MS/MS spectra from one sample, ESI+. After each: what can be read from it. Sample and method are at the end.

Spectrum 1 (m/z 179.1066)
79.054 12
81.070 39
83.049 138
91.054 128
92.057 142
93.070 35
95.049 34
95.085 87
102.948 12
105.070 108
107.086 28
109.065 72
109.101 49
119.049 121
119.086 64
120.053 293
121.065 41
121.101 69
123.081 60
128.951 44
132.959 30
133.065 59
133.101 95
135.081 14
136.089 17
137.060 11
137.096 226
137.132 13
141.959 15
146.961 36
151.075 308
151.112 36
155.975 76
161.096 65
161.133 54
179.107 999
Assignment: Likely formula C11H14O2 ([M+H]+, ion C11H15O2+). Estimated probability 0.75. Retention 11.1 min.
Annotated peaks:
- 179.107 C11H15O2+ precursor
- 161.096 C11H13O+ loss of H2O
- 151.112 C10H15O+ loss of CO
- 151.075 C9H11O2+ loss of C2H4
- 137.096 C9H13O+ loss of C2H2O
- 135.081 C9H11O+ loss of C2H4O
- 133.101 C10H13+ loss of CH2O2
- 133.065 C9H9O+ loss of C2H6O
- 123.081 C8H11O+ loss of C3H4O
- 121.101 C9H13+ loss of C2H2O2
- 121.065 C8H9O+ loss of C3H6O
- 119.086 C9H11+ loss of C2H4O2
- 119.049 C8H7O+ loss of C3H8O
- 109.101 C8H13+ loss of C3H2O2
- 109.065 C7H9O+ loss of C4H6O
- 107.086 C8H11+ loss of C3H4O2
- 105.070 C8H9+ loss of C3H6O2
- 95.085 C7H11+ loss of C4H4O2
- 95.049 C6H7O+ loss of C5H8O
- 93.070 C7H9+ loss of C4H6O2
- 91.054 C7H7+ loss of C4H8O2
- 83.049 C5H7O+ loss of C6H8O
- 81.070 C6H9+ loss of C5H6O2

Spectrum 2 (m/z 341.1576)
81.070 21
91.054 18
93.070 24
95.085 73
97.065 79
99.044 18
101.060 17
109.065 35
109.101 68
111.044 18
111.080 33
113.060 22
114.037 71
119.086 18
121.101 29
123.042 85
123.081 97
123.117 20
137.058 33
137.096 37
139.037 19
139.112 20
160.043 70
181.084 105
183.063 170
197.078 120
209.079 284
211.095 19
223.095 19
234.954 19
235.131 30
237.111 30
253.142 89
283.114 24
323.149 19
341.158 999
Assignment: Best ion formula, uncertain: C15H26NaO7+. Estimated probability 0.60. Retention 12.1 min.
Annotated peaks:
- 341.158 C15H26NaO7+ precursor
- 283.114 C12H20NaO6+ loss of C3H6O
- 253.142 C12H22NaO4+ loss of C3H4O3
- 237.111 C13H17O4+
- 235.131 C12H20NaO3+
- 211.095 C9H16NaO4+
- 209.079 C9H14NaO4+
- 197.078 C8H14NaO4+
- 183.063 C7H12NaO4+
- 181.084 C8H14NaO3+
- 139.112 C9H15O+
- 139.037 C5H8NaO3+
- 137.096 C9H13O+
- 137.058 C6H10NaO2+
- 123.117 C9H15+
- 123.081 C8H11O+
- 123.042 C5H8NaO2+
- 121.101 C9H13+
- 119.086 C9H11+
- 113.060 C6H9O2+
- 111.080 C7H11O+
- 111.044 C6H7O2+
- 109.101 C8H13+
- 109.065 C7H9O+
- 101.060 C5H9O2+
- 99.044 C5H7O2+
- 97.065 C6H9O+
- 95.085 C7H11+
- 93.070 C7H9+
- 91.054 C7H7+
- 81.070 C6H9+

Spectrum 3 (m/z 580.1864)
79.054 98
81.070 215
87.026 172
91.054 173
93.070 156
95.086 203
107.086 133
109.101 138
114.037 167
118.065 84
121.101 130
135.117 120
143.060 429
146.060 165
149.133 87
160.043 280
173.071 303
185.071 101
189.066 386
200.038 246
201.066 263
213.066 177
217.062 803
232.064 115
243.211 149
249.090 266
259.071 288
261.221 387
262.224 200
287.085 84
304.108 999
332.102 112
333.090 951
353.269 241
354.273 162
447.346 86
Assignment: Fragments with one fitting formula: 149.133 C11H17+, 143.060 C9H7N2+, 135.117 C10H15+, 121.101 C9H13+, 118.065 C8H8N+, 109.101 C8H13+, 107.086 C8H11+, 95.086 C7H11+, 93.070 C7H9+, 91.054 C7H7+, 81.070 C6H9+, 79.054 C6H7+. Often a marker: 91.054 (benzyl or tropylium); isomers are possible. No formula scored well. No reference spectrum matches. Retention 11.5 min.

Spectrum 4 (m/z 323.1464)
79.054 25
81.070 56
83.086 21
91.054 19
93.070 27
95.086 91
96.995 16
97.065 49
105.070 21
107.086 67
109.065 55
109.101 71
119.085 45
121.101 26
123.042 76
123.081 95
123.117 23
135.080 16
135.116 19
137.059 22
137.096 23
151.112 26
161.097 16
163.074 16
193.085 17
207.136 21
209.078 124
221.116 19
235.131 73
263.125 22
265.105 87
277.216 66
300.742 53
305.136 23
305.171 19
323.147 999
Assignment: Mass differences fit H2O to 305.136, C2H4O2 to 263.125. Fragments with one fitting formula: 151.112 C10H15O+, 137.096 C9H13O+, 135.116 C10H15+, 123.117 C9H15+, 123.081 C8H11O+, 121.101 C9H13+, 119.085 C9H11+, 109.101 C8H13+, 109.065 C7H9O+, 107.086 C8H11+, 105.070 C8H9+, 97.065 C6H9O+, 95.086 C7H11+, 93.070 C7H9+, 91.054 C7H7+, 83.086 C6H11+, 81.070 C6H9+, 79.054 C6H7+. Often a marker: 91.054 (benzyl or tropylium); isomers are possible. No formula scored well. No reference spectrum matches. Retention 11.8 min.

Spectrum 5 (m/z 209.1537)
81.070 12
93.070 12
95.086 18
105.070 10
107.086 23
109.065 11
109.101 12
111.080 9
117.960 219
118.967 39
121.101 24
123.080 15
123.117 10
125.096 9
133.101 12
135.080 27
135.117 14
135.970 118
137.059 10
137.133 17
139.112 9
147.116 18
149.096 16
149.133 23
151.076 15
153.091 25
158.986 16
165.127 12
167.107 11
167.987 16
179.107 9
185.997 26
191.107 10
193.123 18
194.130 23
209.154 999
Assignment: Likely formula C13H20O2 ([M+H]+, ion C13H21O2+). Retention 12.3 min.

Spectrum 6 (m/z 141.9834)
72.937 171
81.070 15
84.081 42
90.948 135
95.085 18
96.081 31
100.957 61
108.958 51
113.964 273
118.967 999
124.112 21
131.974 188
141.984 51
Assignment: Likely inorganic or metal-containing ion. Estimated probability 0.80. Retention 11.8 min.

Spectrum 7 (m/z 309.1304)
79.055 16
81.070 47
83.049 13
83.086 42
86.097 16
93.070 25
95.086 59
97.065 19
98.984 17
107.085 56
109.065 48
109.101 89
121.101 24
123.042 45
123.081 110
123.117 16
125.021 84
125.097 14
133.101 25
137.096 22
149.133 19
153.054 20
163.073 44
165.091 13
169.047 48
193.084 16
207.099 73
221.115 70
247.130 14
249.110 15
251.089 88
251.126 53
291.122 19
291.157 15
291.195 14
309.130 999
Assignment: Mass differences fit C2H4O2 to 249.110, C6H10O4 to 163.073. Fragments with one fitting formula: 153.054 C8H9O3+, 149.133 C11H17+, 137.096 C9H13O+, 133.101 C10H13+, 125.097 C8H13O+, 123.117 C9H15+, 123.081 C8H11O+, 121.101 C9H13+, 109.101 C8H13+, 109.065 C7H9O+, 107.085 C8H11+, 97.065 C6H9O+, 95.086 C7H11+, 93.070 C7H9+, 86.097 C5H12N+, 83.086 C6H11+, 83.049 C5H7O+, 81.070 C6H9+, 79.055 C6H7+. No formula scored well. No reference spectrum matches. Retention 12.2 min.

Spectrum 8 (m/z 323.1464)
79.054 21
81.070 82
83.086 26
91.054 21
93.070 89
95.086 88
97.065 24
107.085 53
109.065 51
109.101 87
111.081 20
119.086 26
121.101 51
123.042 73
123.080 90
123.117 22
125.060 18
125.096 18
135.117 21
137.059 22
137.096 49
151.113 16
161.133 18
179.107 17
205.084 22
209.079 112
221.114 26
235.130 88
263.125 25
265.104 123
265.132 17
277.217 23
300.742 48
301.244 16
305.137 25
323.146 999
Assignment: Likely formula C15H24O6 ([M+Na]+, ion C15H24NaO6+). Estimated probability 0.80. Retention 12.2 min.
Annotated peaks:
- 323.146 C15H24NaO6+ precursor
- 305.137 C15H22NaO5+ loss of H2O
- 265.104 C12H18NaO5+ loss of C3H6O
- 263.125 C13H20NaO4+ loss of C2H4O2
- 235.130 C12H20NaO3+ loss of C3H4O3
- 221.114 C11H18NaO3+
- 209.079 C9H14NaO4+
- 205.084 C10H14NaO3+
- 179.107 C11H15O2+
- 161.133 C12H17+
- 151.113 C10H15O+
- 137.096 C9H13O+
- 137.059 C8H9O2+
- 135.117 C10H15+
- 125.096 C8H13O+
- 125.060 C7H9O2+
- 123.117 C9H15+
- 123.080 C8H11O+
- 123.042 C5H8NaO2+
- 121.101 C9H13+
- 119.086 C9H11+
- 111.081 C7H11O+
- 109.101 C8H13+
- 109.065 C7H9O+
- 107.085 C8H11+
- 97.065 C6H9O+
- 95.086 C7H11+
- 93.070 C7H9+
- 91.054 C7H7+
- 83.086 C6H11+
- 81.070 C6H9+
- 79.054 C6H7+

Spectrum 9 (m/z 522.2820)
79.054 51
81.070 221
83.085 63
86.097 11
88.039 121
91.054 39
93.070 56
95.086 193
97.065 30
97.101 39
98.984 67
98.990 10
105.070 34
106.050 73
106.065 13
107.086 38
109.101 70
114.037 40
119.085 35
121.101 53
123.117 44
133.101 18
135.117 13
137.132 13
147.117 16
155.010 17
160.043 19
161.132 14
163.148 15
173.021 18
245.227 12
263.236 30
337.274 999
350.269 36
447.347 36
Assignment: Probably LPS 18:2, C24H44NO9P, as [M+H]+. Estimated probability 0.82. Retention 12.3 min.
Annotated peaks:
- 337.274 C21H37O3+
- 123.117 C9H15+
- 121.101 C9H13+
- 109.101 C8H13+
- 106.050 C3H8NO3+
- 98.984 H4O4P+
- 95.086 C7H11+
- 93.070 C7H9+
- 88.039 C3H6NO2+
- 83.085 C6H11+
- 81.070 C6H9+
- 79.054 C6H7+

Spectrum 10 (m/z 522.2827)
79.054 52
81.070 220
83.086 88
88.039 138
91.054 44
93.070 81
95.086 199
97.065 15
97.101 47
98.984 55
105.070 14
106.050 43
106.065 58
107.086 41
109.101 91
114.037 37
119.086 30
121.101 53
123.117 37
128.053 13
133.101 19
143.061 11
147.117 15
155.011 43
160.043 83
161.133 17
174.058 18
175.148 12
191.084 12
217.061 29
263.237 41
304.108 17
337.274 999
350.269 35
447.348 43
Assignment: Tentatively the lipid LPS 18:2 (C24H44NO9P, [M+H]+). Estimated probability 0.65. Retention 11.5 min.
Annotated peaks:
- 337.274 C21H37O3+
- 263.237 C18H31O+
- 155.011 C3H8O5P+
- 121.101 C9H13+
- 109.101 C8H13+
- 107.086 C8H11+
- 106.065 C7H8N+
- 106.050 C3H8NO3+
- 98.984 H4O4P+
- 97.101 C7H13+
- 95.086 C7H11+
- 93.070 C7H9+
- 91.054 C7H7+
- 88.039 C3H6NO2+
- 83.086 C6H11+
- 81.070 C6H9+
- 79.054 C6H7+

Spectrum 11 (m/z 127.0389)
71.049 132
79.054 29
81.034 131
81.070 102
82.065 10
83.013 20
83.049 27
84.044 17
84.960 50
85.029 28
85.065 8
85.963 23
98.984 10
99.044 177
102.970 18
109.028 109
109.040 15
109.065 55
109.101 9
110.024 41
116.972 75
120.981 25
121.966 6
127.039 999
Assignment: Composition C6H7O3+; not identified further. This scan alone may not settle the call. Estimated probability 0.98. Retention 11.5 min.
Annotated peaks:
- 127.039 C6H7O3+ precursor
- 109.028 C6H5O2+ loss of H2O
- 99.044 C5H7O2+ loss of CO
- 85.029 C4H5O2+ loss of C2H2O
- 83.049 C5H7O+ loss of CO2
- 83.013 C4H3O2+ loss of C2H4O
- 81.034 C5H5O+ loss of CH2O2
- 71.049 C4H7O+ loss of C2O2

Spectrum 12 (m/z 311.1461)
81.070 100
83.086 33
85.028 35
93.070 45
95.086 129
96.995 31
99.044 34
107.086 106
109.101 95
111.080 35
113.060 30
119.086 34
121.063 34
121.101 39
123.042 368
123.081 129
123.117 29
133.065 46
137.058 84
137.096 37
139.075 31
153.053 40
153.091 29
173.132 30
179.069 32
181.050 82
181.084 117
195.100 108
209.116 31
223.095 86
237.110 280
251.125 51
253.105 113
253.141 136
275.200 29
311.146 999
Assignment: Likely formula C14H24O6 ([M+Na]+, ion C14H24NaO6+). This scan alone may not settle the call. Estimated probability 0.72. Retention 11.8 min.
Annotated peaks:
- 311.146 C14H24NaO6+ precursor
- 253.141 C12H22NaO4+ loss of C2H2O2
- 253.105 C11H18NaO5+ loss of C3H6O
- 251.125 C12H20NaO4+ loss of C2H4O2
- 237.110 C11H18NaO4+ loss of C3H6O2
- 223.095 C10H16NaO4+ loss of C4H8O2
- 209.116 C12H17O3+
- 195.100 C9H16NaO3+
- 181.084 C8H14NaO3+
- 179.069 C8H12NaO3+
- 173.132 C13H17+
- 153.091 C9H13O2+
- 153.053 C6H10NaO3+
- 139.075 C8H11O2+
- 137.096 C9H13O+
- 137.058 C6H10NaO2+
- 133.065 C9H9O+
- 123.117 C9H15+
- 123.081 C8H11O+
- 123.042 C5H8NaO2+
- 121.101 C9H13+
- 121.063 C6H10NaO+
- 119.086 C9H11+
- 113.060 C6H9O2+
- 111.080 C7H11O+
- 109.101 C8H13+
- 107.086 C8H11+
- 99.044 C5H7O2+
- 95.086 C7H11+
- 93.070 C7H9+
- 85.028 C4H5O2+
- 83.086 C6H11+
- 81.070 C6H9+

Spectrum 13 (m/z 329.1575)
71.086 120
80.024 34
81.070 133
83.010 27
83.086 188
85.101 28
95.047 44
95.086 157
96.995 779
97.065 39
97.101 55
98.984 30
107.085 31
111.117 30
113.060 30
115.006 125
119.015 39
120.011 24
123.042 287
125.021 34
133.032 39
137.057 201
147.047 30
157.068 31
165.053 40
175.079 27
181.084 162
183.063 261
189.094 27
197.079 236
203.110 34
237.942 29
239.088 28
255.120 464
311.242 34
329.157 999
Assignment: Best ion formula, uncertain: C14H26NaO7+. This ion alone may not settle the call. Estimated probability 0.65. Retention 11.9 min.
Annotated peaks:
- 329.157 C14H26NaO7+ precursor
- 255.120 C11H20NaO5+ loss of C3H6O2
- 197.079 C8H14NaO4+
- 183.063 C7H12NaO4+
- 181.084 C8H14NaO3+
- 165.053 C7H10NaO3+
- 137.057 C6H10NaO2+
- 125.021 C4H6NaO3+
- 123.042 C5H8NaO2+
- 97.101 C7H13+
- 97.065 C6H9O+
- 95.086 C7H11+
- 95.047 C4H8NaO+
- 83.086 C6H11+
- 81.070 C6H9+
- 71.086 C5H11+

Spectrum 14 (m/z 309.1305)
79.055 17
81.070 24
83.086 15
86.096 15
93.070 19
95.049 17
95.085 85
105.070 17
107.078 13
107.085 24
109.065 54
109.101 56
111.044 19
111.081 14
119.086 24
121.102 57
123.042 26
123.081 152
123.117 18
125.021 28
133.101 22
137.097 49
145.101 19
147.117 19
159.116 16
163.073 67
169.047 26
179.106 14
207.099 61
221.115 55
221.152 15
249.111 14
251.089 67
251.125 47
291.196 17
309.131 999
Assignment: Best ion formula, uncertain: C14H22NaO6+. The call may need more than this one scan. Estimated probability 0.52. Retention 11.8 min.
Annotated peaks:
- 309.131 C14H22NaO6+ precursor
- 251.125 C12H20NaO4+ loss of C2H2O2
- 251.089 C11H16NaO5+ loss of C3H6O
- 249.111 C12H18NaO4+ loss of C2H4O2
- 221.152 C12H22NaO2+ loss of C2O4
- 221.115 C11H18NaO3+ loss of C3H4O3
- 207.099 C10H16NaO3+
- 169.047 C6H10NaO4+
- 163.073 C8H12NaO2+
- 147.117 C11H15+
- 145.101 C11H13+
- 137.097 C9H13O+
- 133.101 C10H13+
- 125.021 C4H6NaO3+
- 123.117 C9H15+
- 123.081 C8H11O+
- 123.042 C5H8NaO2+
- 121.102 C9H13+
- 119.086 C9H11+
- 111.081 C7H11O+
- 111.044 C6H7O2+
- 109.101 C8H13+
- 109.065 C7H9O+
- 107.085 C8H11+
- 105.070 C8H9+
- 95.085 C7H11+
- 95.049 C6H7O+
- 93.070 C7H9+
- 83.086 C6H11+
- 81.070 C6H9+
- 79.055 C6H7+

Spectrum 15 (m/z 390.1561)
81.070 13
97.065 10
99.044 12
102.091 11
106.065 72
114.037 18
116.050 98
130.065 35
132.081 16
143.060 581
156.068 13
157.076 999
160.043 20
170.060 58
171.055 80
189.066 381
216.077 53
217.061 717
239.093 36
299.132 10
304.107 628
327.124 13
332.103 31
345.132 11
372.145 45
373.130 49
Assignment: Likely formula C21H19N5O3 ([M+H]+, ion C21H20N5O3+). Estimated probability 0.80. Retention 11.0 min.
Annotated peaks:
- 373.130 C21H17N4O3+ loss of NH3
- 372.145 C21H18N5O2+ loss of H2O
- 304.107 C18H14N3O2+ loss of C3H6N2O
- 217.061 C11H9N2O3+
- 216.077 C11H10N3O2+
- 189.066 C10H9N2O2+
- 171.055 C10H7N2O+
- 170.060 C11H8NO+
- 157.076 C10H9N2+
- 143.060 C9H7N2+
- 116.050 C8H6N+
- 106.065 C7H8N+

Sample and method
Organism or sample type: Penicillium
MS platform: Q Exactive
Method: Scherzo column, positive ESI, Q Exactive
Extract: methanol-water (1:1)
Material: fungal Filtrate
Dataset: Tomato Endophyte Positive Mode
